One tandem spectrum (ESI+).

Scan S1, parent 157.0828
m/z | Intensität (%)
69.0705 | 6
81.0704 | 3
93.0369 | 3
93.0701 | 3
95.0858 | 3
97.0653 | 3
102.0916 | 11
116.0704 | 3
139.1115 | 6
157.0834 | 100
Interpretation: Composition C6H14NaO3+; not identified further. This ion alone may not settle the call. Retention time: 830 s.

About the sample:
Organisms in the study include: Bacteria, Fungi
MS platform: Q Exactive Plus
Sample: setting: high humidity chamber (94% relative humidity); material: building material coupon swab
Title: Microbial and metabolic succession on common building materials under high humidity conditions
Keywords: metabolomics, built environment
Repository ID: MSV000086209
